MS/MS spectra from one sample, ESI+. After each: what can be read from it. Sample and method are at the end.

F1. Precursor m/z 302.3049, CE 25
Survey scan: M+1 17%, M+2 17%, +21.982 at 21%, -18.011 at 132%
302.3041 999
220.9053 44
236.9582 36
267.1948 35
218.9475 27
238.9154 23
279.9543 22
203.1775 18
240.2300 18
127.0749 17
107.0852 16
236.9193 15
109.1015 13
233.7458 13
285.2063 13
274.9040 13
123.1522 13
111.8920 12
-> Unknown. Retention time: 22.8 min.

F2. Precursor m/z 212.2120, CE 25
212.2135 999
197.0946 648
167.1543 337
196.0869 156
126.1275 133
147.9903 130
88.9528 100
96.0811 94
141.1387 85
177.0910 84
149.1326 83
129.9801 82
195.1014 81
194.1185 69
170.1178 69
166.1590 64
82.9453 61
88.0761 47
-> Ion formula probably C12H26N3+. This spectrum alone may not be enough to confirm it. The spectrum may be mixed. Retention time: 23.2 min.

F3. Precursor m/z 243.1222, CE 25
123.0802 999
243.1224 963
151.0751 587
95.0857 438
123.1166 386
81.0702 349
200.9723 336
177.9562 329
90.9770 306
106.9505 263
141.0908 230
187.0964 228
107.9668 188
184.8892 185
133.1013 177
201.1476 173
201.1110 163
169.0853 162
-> Fragment formulas: 151.0751 C9H11O2+, 123.1166 C9H15+, 123.0802 C8H11O+, 95.0857 C7H11+. Ion formula probably C12H19O5+. Estimated probability 0.84. The spectrum may be mixed. Retention time: 22.9 min.
Structure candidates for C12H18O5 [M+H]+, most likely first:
- 0.09 (5-acetyloxy-9-oxabicyclo[6.1.0]nonan-4-yl) acetate, CC(=O)OC1CCC2OC2CCC1OC(C)=O
- 0.07 COC(=O)C1C2(C)CCC(O2)C1(C)C(=O)OC
- 0.84 none of these

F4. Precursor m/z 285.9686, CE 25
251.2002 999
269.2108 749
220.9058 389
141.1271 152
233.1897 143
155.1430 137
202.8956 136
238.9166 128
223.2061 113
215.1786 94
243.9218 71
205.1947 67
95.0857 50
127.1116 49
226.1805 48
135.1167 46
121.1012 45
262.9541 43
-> Not annotated. The spectrum may be mixed. Retention time: 23.5 min.

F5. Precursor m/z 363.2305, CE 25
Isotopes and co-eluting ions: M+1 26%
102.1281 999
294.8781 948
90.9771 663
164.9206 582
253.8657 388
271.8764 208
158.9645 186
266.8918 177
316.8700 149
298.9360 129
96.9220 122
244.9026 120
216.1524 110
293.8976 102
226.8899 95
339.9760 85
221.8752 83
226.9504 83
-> By mass alone: 102.1281 C6H16N+. Retention time: 23.4 min.

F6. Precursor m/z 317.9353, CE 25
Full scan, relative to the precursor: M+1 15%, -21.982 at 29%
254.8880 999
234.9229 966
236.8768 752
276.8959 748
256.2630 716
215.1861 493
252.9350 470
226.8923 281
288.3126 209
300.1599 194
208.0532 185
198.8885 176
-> Likely inorganic or metal-containing ion. Estimated probability 0.80. Retention time: 22.6 min.

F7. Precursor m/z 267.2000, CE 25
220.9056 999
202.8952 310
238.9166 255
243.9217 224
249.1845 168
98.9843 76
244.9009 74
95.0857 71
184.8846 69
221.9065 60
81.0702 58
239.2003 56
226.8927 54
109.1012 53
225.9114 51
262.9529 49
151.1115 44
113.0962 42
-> No confident match or formula. Retention time: 23.5 min.

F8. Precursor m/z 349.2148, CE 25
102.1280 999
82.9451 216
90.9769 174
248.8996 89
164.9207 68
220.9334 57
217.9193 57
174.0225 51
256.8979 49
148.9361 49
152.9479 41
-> Tentative formulas, best first: C16H33N2O4S+ (score 0.09, explains 32%). By mass alone: 102.1280 C6H16N+. The spectrum may be mixed. Retention time: 23.5 min.

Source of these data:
Organism: Homo sapiens
Mass spectrometer: ABI Sciex 6600 TripleTOF
Material: Cultured cells
Strain: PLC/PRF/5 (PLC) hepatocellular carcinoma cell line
Genotype: circLARP2 knockout
Sample: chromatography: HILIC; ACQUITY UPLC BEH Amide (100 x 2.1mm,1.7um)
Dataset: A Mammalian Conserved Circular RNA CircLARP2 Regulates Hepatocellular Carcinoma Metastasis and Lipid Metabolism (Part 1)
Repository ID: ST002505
